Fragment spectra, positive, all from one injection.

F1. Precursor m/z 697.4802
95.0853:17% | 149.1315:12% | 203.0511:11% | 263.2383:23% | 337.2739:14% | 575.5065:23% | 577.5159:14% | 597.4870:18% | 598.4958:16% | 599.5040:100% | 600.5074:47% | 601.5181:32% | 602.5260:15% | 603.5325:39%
Ion C39H70O8P+, likely [M+H]+ of C39H69O8P; structure open. Class: Glycerophospholipids. Retention time: 633 s.
Peak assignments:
95.0853 C7H11+
263.2383 C18H31O+
337.2739 C21H37O3+
575.5065 C37H67O4+
597.4870 C39H65O4+ loss of H5O4P
598.4958 C39H66O4+•
599.5040 C39H67O4+ loss of H3PO4
601.5181 C39H69O4+ loss of HO4P
602.5260 C39H70O4+•

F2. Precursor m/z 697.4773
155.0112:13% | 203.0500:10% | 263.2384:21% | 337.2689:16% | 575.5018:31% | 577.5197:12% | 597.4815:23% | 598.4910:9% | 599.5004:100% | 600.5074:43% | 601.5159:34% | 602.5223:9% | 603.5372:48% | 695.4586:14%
Ion formula probably C39H70O8P+. A better scan would help confirm this. Retention time: 637 s.

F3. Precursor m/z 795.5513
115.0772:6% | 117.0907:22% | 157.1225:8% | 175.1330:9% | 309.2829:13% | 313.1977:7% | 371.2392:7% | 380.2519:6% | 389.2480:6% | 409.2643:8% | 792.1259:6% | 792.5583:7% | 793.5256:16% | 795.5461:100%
Low-mass fragments fit 157.1225 C9H17O2+. Retention time: 696 s.

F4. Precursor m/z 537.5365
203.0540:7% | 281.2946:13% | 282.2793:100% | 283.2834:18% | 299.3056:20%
Tentatively N-[2-(hexadecanoylamino)ethyl]hexadecanamide, CCCCCCCCCCCCCCCC(=O)NCCNC(=O)CCCCCCCCCCCCCCC or a related isomer (C34H68N2O2, [M+H]+). Class: Fatty Acyls. Retention time: 720 s.
Peak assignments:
281.2946 C18H37N2+
282.2793 C18H36NO+
299.3056 C18H39N2O+
Candidates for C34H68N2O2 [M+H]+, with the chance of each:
0.68 N-[2-(hexadecanoylamino)ethyl]hexadecanamide, CCCCCCCCCCCCCCCC(=O)NCCNC(=O)CCCCCCCCCCCCCCC
0.32 not listed

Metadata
Source given for the study: food metagenome
Mass spectrometer: maXis
Method: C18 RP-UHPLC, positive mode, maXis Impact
Extract: ethanol
Title: GFOP - Food - Plate8 normalLQ
Repository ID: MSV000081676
